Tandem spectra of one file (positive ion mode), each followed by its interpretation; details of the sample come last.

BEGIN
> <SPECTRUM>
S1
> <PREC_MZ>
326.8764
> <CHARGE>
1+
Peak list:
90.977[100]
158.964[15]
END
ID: Probably not a sample metabolite as such: salt cluster ion, C2H4O4Cl2F3Na3K+. Estimated probability 0.97. RT = 12.4 min

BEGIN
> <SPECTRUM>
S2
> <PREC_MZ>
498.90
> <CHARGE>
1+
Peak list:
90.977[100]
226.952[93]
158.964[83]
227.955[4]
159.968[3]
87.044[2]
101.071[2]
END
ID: Probably not a sample metabolite as such: salt cluster ion, C7H3O10F6Na6+. Estimated probability 0.96. RT = 12.1 min

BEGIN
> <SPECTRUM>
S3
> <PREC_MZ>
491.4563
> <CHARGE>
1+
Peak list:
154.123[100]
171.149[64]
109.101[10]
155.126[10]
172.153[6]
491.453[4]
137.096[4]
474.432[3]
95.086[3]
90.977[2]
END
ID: By mass alone: 109.101 C8H13+. RT = 12.5 min

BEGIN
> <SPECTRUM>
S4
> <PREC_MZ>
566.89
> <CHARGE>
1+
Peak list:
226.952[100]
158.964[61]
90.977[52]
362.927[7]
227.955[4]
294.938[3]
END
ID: Reads as inorganic or metal-containing ion. Estimated probability 0.80. RT = 12.3 min

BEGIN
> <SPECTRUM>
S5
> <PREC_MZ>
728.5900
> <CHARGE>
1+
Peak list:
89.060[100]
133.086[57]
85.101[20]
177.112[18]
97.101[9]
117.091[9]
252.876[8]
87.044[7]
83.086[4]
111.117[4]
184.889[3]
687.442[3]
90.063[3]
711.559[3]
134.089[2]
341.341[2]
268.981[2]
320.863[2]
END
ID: By mass alone: 97.101 C7H13+, 89.060 C4H9O2+, 87.044 C4H7O2+, 85.101 C6H13+. Commonly read as 89.060 (polyethylene glycol unit), though other structures fit. RT = 12.5 min

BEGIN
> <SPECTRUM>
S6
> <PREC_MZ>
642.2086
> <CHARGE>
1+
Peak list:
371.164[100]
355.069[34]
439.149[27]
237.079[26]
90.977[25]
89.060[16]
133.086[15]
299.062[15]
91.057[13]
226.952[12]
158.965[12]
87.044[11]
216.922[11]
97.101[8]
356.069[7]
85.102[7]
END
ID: Reads as siloxane background ion. This scan alone may not settle the call. Estimated probability 0.93. RT = 12.4 min

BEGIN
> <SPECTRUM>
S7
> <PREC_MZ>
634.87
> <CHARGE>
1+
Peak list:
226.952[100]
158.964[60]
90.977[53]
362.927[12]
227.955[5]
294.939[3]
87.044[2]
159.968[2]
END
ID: Reads as inorganic or metal-containing ion. Estimated probability 0.80. RT = 12.6 min

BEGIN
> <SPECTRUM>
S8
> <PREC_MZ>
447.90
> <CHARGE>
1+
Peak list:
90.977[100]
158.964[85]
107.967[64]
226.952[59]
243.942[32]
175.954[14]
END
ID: Reads as inorganic or metal-containing ion. Estimated probability 0.80. RT = 12.4 min

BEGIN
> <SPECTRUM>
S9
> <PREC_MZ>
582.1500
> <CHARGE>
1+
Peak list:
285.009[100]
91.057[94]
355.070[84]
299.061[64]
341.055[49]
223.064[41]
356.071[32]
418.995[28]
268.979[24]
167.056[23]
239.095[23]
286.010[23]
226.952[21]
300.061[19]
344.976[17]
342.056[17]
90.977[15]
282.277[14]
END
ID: Reads as siloxane background ion. Estimated probability 0.95. RT = 12.3 min

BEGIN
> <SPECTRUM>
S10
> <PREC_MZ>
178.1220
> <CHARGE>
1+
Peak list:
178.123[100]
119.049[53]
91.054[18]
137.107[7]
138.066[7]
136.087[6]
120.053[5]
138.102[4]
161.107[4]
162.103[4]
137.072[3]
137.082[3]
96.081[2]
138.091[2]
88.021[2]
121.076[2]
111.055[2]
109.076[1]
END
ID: By mass alone: 137.107 C8H13N2+, 91.054 C7H7+. Commonly read as 91.054 (benzyl or tropylium), though other structures fit. RT = 12.1 min

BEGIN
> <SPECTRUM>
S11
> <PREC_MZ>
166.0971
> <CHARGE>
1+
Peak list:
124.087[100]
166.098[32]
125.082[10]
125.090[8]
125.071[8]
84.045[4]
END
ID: Not annotated. RT = 12.6 min

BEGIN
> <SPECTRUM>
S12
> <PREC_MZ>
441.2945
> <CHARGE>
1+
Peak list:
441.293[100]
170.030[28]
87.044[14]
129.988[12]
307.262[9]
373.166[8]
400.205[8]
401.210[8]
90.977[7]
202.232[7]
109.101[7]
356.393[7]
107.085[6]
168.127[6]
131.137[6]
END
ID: By mass alone: 109.101 C8H13+, 87.044 C4H7O2+. RT = 12.2 min

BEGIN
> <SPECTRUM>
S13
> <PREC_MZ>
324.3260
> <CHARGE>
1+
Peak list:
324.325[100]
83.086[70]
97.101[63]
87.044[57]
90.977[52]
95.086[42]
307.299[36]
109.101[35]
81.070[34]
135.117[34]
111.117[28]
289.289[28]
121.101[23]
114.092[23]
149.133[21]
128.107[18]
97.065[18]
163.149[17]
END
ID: By mass alone: 121.101 C9H13+, 111.117 C8H15+, 109.101 C8H13+, 97.101 C7H13+, 95.086 C7H11+, 87.044 C4H7O2+, 83.086 C6H11+, 81.070 C6H9+. RT = 12.1 min

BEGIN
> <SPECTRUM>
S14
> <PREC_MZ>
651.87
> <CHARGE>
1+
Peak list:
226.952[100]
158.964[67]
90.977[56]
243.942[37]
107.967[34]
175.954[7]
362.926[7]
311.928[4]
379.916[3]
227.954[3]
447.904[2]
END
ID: Reads as inorganic or metal-containing ion. Estimated probability 0.80. RT = 12.3 min

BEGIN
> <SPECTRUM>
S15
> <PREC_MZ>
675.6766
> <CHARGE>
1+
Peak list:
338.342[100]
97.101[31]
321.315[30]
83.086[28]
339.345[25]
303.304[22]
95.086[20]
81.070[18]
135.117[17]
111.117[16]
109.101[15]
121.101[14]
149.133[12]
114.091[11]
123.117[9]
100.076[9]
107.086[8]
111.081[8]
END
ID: The ion at 338.342 would be the monomer if this is a proton-bound dimer. By mass alone: 149.133 C11H17+, 135.117 C10H15+, 123.117 C9H15+, 121.101 C9H13+, 111.117 C8H15+, 109.101 C8H13+, 107.086 C8H11+, 97.101 C7H13+, 95.086 C7H11+, 83.086 C6H11+, 81.070 C6H9+. RT = 12.5 min

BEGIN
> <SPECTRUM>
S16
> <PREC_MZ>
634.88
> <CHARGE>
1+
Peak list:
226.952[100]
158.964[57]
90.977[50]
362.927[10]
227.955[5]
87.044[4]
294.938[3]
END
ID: Reads as inorganic or metal-containing ion. Estimated probability 0.80. RT = 12.2 min

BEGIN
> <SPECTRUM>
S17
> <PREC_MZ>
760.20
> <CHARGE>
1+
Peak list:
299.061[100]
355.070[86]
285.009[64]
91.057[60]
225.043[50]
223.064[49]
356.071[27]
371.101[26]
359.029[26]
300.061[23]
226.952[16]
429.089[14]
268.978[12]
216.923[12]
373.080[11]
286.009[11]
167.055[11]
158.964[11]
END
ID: Reads as siloxane background ion. Estimated probability 0.95. RT = 12.5 min

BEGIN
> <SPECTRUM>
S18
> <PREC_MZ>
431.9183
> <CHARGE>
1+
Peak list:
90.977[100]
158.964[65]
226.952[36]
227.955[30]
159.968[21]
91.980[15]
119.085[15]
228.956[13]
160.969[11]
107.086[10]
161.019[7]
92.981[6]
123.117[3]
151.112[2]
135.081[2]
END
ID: Reads as inorganic or metal-containing ion. Estimated probability 0.80. RT = 12.2 min

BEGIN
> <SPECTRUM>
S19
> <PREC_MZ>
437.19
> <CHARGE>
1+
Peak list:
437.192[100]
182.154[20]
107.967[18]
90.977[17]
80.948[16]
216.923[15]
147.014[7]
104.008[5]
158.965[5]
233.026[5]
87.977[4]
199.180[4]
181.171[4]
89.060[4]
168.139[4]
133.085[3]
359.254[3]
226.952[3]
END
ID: By mass alone: 89.060 C4H9O2+. Commonly read as 89.060 (polyethylene glycol unit), though other structures fit. RT = 12.2 min

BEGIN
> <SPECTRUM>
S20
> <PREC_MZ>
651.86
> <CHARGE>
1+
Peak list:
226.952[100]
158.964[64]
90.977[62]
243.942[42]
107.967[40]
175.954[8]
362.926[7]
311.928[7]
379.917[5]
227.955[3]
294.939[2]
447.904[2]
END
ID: Reads as inorganic or metal-containing ion. Estimated probability 0.80. RT = 12.4 min

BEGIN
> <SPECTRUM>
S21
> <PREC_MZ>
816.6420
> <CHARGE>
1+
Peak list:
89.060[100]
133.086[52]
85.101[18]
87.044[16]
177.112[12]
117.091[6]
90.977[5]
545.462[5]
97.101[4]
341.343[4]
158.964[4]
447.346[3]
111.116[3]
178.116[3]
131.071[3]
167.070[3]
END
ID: By mass alone: 89.060 C4H9O2+, 87.044 C4H7O2+, 85.101 C6H13+. Commonly read as 89.060 (polyethylene glycol unit), though other structures fit. RT = 12.5 min

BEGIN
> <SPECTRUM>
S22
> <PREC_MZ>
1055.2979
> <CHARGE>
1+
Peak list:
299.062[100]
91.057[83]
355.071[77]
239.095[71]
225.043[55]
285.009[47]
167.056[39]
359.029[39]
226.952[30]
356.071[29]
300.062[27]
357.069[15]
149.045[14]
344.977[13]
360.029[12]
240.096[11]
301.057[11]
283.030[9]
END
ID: Reads as siloxane background ion. Estimated probability 0.95. RT = 12.3 min

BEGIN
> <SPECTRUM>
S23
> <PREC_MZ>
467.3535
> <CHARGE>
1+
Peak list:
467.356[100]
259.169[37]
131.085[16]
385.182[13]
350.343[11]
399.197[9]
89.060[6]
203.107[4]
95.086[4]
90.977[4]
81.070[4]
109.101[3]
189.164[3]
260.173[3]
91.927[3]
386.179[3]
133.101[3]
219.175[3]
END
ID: By mass alone: 133.101 C10H13+, 131.085 C10H11+, 109.101 C8H13+, 95.086 C7H11+, 89.060 C4H9O2+, 81.070 C6H9+. Commonly read as 89.060 (polyethylene glycol unit), though other structures fit. RT = 12.2 min

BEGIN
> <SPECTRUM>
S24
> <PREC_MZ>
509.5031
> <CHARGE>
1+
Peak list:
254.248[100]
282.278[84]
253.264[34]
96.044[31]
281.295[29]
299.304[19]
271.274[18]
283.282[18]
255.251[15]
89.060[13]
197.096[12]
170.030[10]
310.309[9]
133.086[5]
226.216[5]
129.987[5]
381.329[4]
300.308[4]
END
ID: By mass alone: 89.060 C4H9O2+. RT = 12.2 min

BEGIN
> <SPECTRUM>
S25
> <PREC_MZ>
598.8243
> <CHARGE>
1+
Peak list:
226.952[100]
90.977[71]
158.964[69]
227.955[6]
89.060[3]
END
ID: Reads as inorganic or metal-containing ion. Estimated probability 0.80. RT = 12.3 min

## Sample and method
Source given for the study: environmental samples
Instrument: Q Exactive
Preparation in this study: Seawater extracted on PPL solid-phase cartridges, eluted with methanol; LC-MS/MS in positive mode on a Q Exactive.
Run details: method: positive mode; extract: PPL solid-phase extraction; material: seawater dissolved organic matter
Data set: Marine DOM Hawaii K-Bay Survey
MassIVE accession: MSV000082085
